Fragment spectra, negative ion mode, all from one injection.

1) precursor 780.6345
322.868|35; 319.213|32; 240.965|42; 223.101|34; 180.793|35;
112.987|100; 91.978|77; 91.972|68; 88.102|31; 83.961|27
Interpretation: Best ion formula, uncertain: C44H87NNaO8-. This ion alone may not settle the call. Much of the strong signal is not assigned to this ion. Retention 1041 s. Energy setting: 27.5.

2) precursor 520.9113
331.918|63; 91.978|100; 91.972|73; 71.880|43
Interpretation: Likely inorganic or metal-containing ion. (p = 0.65). Retention 1046 s. Energy setting: 27.5.

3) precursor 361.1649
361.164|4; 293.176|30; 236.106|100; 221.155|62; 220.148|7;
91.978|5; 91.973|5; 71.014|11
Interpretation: Tentative formulas, best first: C20H25O6-, score 0.89. If right, neutral C20H26O6, [M-H]-. If C20H25O6-: fragments: 221.155 C14H21O2-, 71.014 C3H3O2-. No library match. Retention 1055 s. Energy setting: 27.5.

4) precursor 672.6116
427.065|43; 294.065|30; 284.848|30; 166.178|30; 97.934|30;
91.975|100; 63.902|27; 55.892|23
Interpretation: Likely inorganic or metal-containing ion. (p = 0.65). Retention 1067 s. Energy setting: 27.5.

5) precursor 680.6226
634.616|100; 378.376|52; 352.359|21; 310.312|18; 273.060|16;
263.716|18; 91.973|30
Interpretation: Likely inorganic or metal-containing ion. (p = 0.80). Retention 1050 s. Energy setting: 27.5.

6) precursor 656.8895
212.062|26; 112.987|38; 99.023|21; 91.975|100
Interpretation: Likely inorganic or metal-containing ion. (p = 0.65). Retention 1067 s. Energy setting: 27.5.

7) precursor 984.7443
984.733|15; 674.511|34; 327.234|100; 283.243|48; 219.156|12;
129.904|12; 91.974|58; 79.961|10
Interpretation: Ion C59H103NO8P-, likely [M-H]- of C59H104NO8P; structure open. Class: Glycerophospholipids. (p = 0.80). Retention 1039 s. Energy setting: 27.5.
Structure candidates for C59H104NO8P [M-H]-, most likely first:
  CCC=CCC=CCC=CCC=CCC=CCC=CCCC(=O)OC(COC=CCCCCCCCCCCCCCC)COP(=O)(O)OCCNC(=O)CCCCCCCCCCCCCCC: 0.30
  CCC=CCC=CCC=CCC=CCC=CCC=CCCC(=O)OC(COC=CCCCCCCCCCCCCCCCC)COP(=O)(O)OCCNC(=O)CCCCCCCCCCCCC: 0.19
  CCC=CCC=CCC=CCC=CCC=CCC=CCCC(=O)OC(COCCCCCCCCCCCCCC)COP(=O)(O)OCCNC(=O)CCCCCCCC=CCCCCCCCC: 0.03
  not listed: 0.48
Peaks:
  283.243 C21H31-
  674.511 C37H73NO7P-

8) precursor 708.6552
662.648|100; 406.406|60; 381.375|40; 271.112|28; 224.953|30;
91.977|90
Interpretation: Best ion formula, uncertain: C44H86NO5-. This ion alone may not settle the call. (p = 0.69). Retention 1096 s. Energy setting: 27.5.
Peaks:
  381.375 C25H49O2-
  406.406 C27H52NO-
  662.648 C43H84NO3- loss of CH2O2

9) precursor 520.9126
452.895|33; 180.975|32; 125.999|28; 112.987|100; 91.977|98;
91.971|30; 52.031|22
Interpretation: Likely inorganic or metal-containing ion. (p = 0.80). Retention 1067 s. Energy setting: 27.5.

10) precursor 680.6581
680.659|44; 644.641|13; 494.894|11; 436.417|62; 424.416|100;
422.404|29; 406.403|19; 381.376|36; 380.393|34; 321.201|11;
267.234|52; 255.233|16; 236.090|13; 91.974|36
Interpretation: Tentatively the lipid Cer 43:0;O3 (C43H87NO4, [M-H]-). (p = 0.55). Retention 1075 s. Energy setting: 27.5.
Peaks:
  255.233 C16H31O2-
  267.234 C17H31O2-
  380.393 C25H50NO-
  381.376 C25H49O2-
  406.403 C27H52NO-
  422.404 C27H52NO2-
  424.416 C27H54NO2-
  436.417 C28H54NO2-
  644.641 C43H82NO2- loss of 2 H2O
  680.659 C43H86NO4- (precursor)

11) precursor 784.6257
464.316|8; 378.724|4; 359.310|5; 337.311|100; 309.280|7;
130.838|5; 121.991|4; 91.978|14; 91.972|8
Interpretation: Tentatively the lipid PE O-40:2 (C45H88NO7P, [M-H]-). (p = 0.51). Retention 1048 s. Energy setting: 27.5.
Peaks:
  309.280 C20H37O2-
  337.311 C22H41O2-
  464.316 C23H47NO6P-

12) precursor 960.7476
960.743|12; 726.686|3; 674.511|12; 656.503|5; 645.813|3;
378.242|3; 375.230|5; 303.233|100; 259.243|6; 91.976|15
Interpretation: Tentatively CCCCCC=CCC=CCC=CCC=CCCCC(=O)OC(COC=CCCCCCCCCCCCCCCCCCC)COP(=O)(O)OCCNC(=O)CCCCCCCCCCC or a related isomer (C57H104NO8P, [M-H]-). Class: Glycerophospholipids. (p = 0.53). Retention 1059 s. Energy setting: 27.5.
Structure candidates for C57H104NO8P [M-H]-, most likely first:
  CCCCCC=CCC=CCC=CCC=CCCCC(=O)OC(COC=CCCCCCCCCCCCCCC)COP(=O)(O)OCCNC(=O)CCCCCCCCCCCCCCC: 0.30
  CCC=CCC=CCC=CCC=CCCCCCCC(=O)OC(COC=CCCCCCCCCCCCCCCCC)COP(=O)(O)OCCNC(=O)CCCCCCCCCCCCC: 0.10
  CCCCCC=CCC=CCC=CCC=CCCCC(=O)OC(COC=CCCCCCCCCCCCC)COP(=O)(O)OCCNC(=O)CCCCCCCCCCCCCCCCC: 0.08
  CCCCCC=CCC=CCC=CCC=CCCCC(=O)OC(COC=CCCCCCCCCCCCCCCCCCC)COP(=O)(O)OCCNC(=O)CCCCCCCCCCC: 0.04
  CCCCCC=CCC=CCC=CCC=CCCCC(=O)OC(COC=CCCCCCCCCCCCCCCCCCCCC)COP(=O)(O)OCCNC(=O)CCCCCCCCC: 0.03
  not listed: 0.45
Peaks:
  259.243 C19H31-
  303.233 C20H31O2-
  375.230 C19H36O5P-
  656.503 C37H71NO6P-
  674.511 C37H73NO7P-
  960.743 C57H103NO8P- (precursor)

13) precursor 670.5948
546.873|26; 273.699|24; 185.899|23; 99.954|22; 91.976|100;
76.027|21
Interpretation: Likely inorganic or metal-containing ion. (p = 0.65). Retention 1050 s. Energy setting: 27.5.

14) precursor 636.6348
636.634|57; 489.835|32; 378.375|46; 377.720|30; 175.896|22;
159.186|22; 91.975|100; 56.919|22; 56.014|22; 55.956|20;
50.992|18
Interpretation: Likely inorganic or metal-containing ion. (p = 0.65). Retention 1075 s. Energy setting: 27.5.

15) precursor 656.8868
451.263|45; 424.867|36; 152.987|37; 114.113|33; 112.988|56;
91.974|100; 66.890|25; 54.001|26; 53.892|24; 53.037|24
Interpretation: Likely inorganic or metal-containing ion. (p = 0.65). Retention 1044 s. Energy setting: 27.5.

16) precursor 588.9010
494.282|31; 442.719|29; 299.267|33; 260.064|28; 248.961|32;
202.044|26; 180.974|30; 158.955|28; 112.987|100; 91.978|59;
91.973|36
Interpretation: Likely inorganic or metal-containing ion. A better scan would help confirm this. (p = 0.78). Retention 1067 s. Energy setting: 27.5.

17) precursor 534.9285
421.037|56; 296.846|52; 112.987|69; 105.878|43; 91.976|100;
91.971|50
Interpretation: Likely inorganic or metal-containing ion. (p = 0.65). Retention 1055 s. Energy setting: 27.5.

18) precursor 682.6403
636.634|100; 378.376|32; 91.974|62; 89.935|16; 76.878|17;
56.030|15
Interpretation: Likely inorganic or metal-containing ion. A better scan would help confirm this. (p = 0.78). Retention 1071 s. Energy setting: 27.5.

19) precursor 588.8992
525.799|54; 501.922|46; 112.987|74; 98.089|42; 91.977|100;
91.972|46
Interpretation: Likely inorganic or metal-containing ion. (p = 0.80). Retention 1046 s. Energy setting: 27.5.

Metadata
Organism or sample type: Mus musculus
MS platform: Thermo Q Exactive Orbitrap
Sample: material: blood plasma; medium: linoleic acid-enriched diet; treatment: vehicle; diet: LA; sample source: Plasma
Project: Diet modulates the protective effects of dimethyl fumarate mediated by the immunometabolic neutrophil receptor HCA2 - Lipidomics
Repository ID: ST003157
